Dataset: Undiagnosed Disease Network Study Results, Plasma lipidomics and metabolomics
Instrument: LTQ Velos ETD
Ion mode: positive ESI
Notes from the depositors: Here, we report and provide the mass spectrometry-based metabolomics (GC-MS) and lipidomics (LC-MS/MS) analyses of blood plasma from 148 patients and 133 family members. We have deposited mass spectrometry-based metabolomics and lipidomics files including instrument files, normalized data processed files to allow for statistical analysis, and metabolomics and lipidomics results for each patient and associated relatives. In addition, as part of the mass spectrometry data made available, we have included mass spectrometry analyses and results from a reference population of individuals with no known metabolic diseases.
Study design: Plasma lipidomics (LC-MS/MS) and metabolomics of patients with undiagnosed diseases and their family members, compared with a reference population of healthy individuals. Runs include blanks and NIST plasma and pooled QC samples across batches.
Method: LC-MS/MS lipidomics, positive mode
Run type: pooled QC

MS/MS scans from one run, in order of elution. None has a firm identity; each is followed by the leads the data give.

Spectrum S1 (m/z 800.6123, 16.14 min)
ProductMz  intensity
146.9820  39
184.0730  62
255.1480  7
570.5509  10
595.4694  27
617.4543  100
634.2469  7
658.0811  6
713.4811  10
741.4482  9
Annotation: C45H87NO8P+; most likely C45H86NO8P as [M+H]+. No structure assigned. Class: Glycerophospholipids. A better scan would help confirm this. (p = 0.82)

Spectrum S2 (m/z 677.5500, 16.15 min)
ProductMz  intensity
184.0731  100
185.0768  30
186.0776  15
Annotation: Best ion formula, uncertain: C37H76N2O6P+. What was isolated is the M+2 isotope of that ion. (p = 0.51)

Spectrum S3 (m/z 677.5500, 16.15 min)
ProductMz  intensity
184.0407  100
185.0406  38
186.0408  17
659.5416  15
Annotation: Precursor loses H2O to 659.5416. Best ion formula, uncertain: C37H76N2O6P+. What was isolated is the M+2 isotope of that ion.

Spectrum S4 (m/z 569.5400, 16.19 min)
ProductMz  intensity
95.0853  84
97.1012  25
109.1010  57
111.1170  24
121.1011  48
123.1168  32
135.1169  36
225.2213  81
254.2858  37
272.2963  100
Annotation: By mass alone: 121.1011 C9H13+, 109.1010 C8H13+, 95.0853 C7H11+. No formula scored well. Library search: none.

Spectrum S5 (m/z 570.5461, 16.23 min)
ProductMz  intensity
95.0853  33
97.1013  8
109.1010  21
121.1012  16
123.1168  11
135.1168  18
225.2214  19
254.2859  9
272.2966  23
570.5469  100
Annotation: By mass alone: 135.1168 C10H15+, 109.1010 C8H13+, 95.0853 C7H11+. No formula scored well. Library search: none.

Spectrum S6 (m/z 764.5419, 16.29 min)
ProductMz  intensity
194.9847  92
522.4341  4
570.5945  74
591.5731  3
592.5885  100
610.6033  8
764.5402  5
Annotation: Best ion formula, uncertain: C40H79NO10P+.

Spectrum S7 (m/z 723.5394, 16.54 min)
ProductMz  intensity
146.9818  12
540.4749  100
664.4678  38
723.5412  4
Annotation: Precursor loses C3H9N to 664.4678. A weak lead: SM 34:2;O2, C39H77N2O6P, [M+Na]+. (p = 0.55)

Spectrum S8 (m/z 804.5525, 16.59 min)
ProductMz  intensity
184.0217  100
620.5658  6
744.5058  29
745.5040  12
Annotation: The ion is C46H79NO8P+. A better scan would help confirm this.

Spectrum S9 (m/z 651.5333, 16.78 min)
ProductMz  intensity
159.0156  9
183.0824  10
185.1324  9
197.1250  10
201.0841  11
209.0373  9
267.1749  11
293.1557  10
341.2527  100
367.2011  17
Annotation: The ion is C43H71O4+. A better scan would help confirm this. Much of the strong signal is not assigned to this ion.

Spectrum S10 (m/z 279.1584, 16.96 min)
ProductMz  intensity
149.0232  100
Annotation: C16H23O4+; most likely C16H22O4 as [M+H]+. No structure assigned. (p = 0.82).
Ranked candidates for C16H22O4 [M+H]+: 0.27 Dibutyl phthalate, CCCCOC(=O)c1ccccc1C(=O)OCCCC; 0.08 Diisobutyl phthalate, CC(C)COC(=O)c1ccccc1C(=O)OCC(C)C; 0.07 Octyl hydrogen phthalate, CCCCCCCCOC(=O)c1ccccc1C(=O)O; 0.58 none of these

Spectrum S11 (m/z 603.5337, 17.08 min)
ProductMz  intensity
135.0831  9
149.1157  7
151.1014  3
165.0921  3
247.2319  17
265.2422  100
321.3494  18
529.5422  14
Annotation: Best ion formula, uncertain: C39H71O4+. A better scan would help confirm this. Much of the strong signal is not assigned to this ion.

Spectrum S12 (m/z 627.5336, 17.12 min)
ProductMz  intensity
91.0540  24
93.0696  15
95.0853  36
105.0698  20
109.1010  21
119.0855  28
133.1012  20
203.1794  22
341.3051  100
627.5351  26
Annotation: Best ion formula, uncertain: C41H71O4+.

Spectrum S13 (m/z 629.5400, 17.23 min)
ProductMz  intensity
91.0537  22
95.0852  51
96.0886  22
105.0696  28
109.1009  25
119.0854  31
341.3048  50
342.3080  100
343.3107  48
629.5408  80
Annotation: Best ion formula, uncertain: C41H71O4+. Class: Glycerolipids. What was isolated is the M+2 isotope of that ion. (p = 0.82)

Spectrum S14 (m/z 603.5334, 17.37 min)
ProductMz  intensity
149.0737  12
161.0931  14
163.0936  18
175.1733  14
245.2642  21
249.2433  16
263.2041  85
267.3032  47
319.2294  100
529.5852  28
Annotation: Best ion formula, uncertain: C39H71O4+.

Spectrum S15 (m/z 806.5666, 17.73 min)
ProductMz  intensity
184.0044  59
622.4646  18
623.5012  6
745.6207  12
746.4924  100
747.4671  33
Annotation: Best ion formula, uncertain: C46H81NO8P+. A better scan would help confirm this.

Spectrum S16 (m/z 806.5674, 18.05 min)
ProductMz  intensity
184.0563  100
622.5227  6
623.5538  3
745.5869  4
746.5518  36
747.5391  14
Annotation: Best ion formula, uncertain: C46H81NO8P+. A better scan would help confirm this.

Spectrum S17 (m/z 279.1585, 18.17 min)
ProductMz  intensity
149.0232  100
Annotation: C16H23O4+; most likely C16H22O4 as [M+H]+. No structure assigned. Class: Benzene and substituted derivatives. (p = 0.77).
Ranked candidates for C16H22O4 [M+H]+: 0.27 Dibutyl phthalate, CCCCOC(=O)c1ccccc1C(=O)OCCCC; 0.06 Diisobutyl phthalate, CC(C)COC(=O)c1ccccc1C(=O)OCC(C)C; 0.05 Octyl hydrogen phthalate, CCCCCCCCOC(=O)c1ccccc1C(=O)O; 0.62 none of these

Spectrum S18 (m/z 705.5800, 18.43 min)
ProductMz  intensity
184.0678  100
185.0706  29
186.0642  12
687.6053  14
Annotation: Best ion formula, uncertain: C40H82O7P+. A better scan would help confirm this. Much of the strong signal is not assigned to this ion.

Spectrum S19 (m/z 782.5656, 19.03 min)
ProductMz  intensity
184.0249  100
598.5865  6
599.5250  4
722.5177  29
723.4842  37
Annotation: C44H81NO8P+; most likely C44H80NO8P as [M+H]+. No structure assigned. Class: Glycerophospholipids. A better scan would help confirm this. (p = 0.80)

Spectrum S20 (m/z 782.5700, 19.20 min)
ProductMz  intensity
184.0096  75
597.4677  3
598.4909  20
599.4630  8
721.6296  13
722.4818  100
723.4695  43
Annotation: Best ion formula, uncertain: C44H81NO8P+. A better scan would help confirm this.

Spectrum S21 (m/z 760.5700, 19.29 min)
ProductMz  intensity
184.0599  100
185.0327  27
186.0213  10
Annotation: Best ion formula, uncertain: C45H78NO8+.

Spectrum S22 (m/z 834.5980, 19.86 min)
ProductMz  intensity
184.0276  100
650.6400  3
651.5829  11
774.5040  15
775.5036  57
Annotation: Best ion formula, uncertain: C48H85NO8P+. (p = 0.59)

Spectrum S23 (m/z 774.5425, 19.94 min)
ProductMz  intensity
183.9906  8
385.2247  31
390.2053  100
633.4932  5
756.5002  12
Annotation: The ion is C45H77NO7P+. Class: Glycerophospholipids. A better scan would help confirm this. (p = 0.97)

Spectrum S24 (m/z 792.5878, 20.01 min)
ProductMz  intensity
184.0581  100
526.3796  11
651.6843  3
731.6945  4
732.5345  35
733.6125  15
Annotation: Best ion formula, uncertain: C46H83NO7P+.

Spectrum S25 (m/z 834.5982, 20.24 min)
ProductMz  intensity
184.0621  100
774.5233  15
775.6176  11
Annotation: The ion is C48H85NO8P+. A better scan would help confirm this.

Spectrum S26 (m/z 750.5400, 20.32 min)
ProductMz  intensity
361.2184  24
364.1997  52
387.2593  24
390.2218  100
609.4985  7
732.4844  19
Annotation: Best ion formula, uncertain: C43H77NO7P+. A better scan would help confirm this.

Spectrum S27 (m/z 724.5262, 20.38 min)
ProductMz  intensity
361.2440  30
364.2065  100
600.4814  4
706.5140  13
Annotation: Best ion formula, uncertain: C41H75NO7P+. A better scan would help confirm this.

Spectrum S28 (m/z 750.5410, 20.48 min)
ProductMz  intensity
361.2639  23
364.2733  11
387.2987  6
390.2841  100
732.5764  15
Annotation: Best ion formula, uncertain: C43H77NO7P+.

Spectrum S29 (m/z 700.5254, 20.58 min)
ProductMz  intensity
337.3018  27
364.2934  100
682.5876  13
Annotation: The ion is C39H75NO7P+. A better scan would help confirm this. Much of the strong signal is not assigned to this ion.

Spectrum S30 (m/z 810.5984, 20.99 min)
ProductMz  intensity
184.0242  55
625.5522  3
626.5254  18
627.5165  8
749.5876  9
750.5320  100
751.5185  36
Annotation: Main product ions: 626.5254 C37H73NO4P+, 184.0242 C7H6NO5+. Best ion formula, uncertain: C46H85NO8P+.

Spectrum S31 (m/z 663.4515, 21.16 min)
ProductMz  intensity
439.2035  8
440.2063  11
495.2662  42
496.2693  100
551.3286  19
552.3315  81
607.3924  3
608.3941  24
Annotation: Fragments: 551.3286 C34H48O4P+, 495.2662 C30H40O4P+. Likely Tris(2,4-di-tert-butylphenyl)phosphate, CC(C)(C)c1ccc(OP(=O)(Oc2ccc(C(C)(C)C)cc2C(C)(C)C)Oc2ccc(C(C)(C)C)cc2C(C)(C)C)c(C(C)(C)C)c1 (C42H63O4P, [M+H]+).

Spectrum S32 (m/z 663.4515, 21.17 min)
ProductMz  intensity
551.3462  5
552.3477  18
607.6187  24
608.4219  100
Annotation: The ion is C42H64O4P+. A better scan would help confirm this.

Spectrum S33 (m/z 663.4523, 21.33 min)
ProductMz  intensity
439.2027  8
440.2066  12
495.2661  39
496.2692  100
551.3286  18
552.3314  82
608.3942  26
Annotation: Main product ions: 551.3286 C34H48O4P+, 495.2661 C30H40O4P+, 439.2027 C26H32O4P+. Likely Tris(2,4-di-tert-butylphenyl)phosphate, CC(C)(C)c1ccc(OP(=O)(Oc2ccc(C(C)(C)C)cc2C(C)(C)C)Oc2ccc(C(C)(C)C)cc2C(C)(C)C)c(C(C)(C)C)c1 (C42H63O4P, [M+H]+).

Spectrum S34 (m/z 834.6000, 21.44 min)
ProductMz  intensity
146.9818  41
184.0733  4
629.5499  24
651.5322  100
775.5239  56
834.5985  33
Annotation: Best ion formula, uncertain: C46H86NNaO8P+. Class: Glycerophospholipids. (p = 0.59)
